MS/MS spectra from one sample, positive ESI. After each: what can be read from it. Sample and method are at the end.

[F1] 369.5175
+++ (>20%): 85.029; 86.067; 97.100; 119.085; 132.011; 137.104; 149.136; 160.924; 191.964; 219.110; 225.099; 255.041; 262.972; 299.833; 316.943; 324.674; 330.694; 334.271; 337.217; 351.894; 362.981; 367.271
By mass alone: 119.085 C9H11+, 97.100 C7H13+, 85.029 C4H5O2+. tR 5.1 min.

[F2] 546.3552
+++ (>20%): 184.073 [C5H15NO4P+]; 546.351 [precursor] | ++ (5-20%): 85.028 [C4H5O2+]; 95.079; 166.063 [C5H13NO3P+]; 185.077; 202.925; 248.989; 286.239 [C16H32NO3+]; 288.888; 293.008; 321.221; 321.244 [C20H33O3+]; 337.293; 353.363; 380.955; 381.106; 461.152; 482.516; 507.262; 528.352; 544.337
C28H53NO7P+; most likely C28H52NO7P as [M+H]+. No structure assigned. Class: Glycerophospholipids. (p = 0.85). tR 5.9 min.

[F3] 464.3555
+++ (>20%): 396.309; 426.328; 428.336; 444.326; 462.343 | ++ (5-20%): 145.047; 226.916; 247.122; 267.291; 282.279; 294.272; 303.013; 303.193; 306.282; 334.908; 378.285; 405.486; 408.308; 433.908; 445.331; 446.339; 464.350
Unassigned. tR 5.4 min.

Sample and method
Source: Homo sapiens
Mass spectrometer: impact
Time: day 12
Material: feces
Extract: ethanol-water (9:1)
Method: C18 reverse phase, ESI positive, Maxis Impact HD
Clinical group: healthy
Dataset: Malawi Legume Study
Keywords: Stool, metabolomics
Accession: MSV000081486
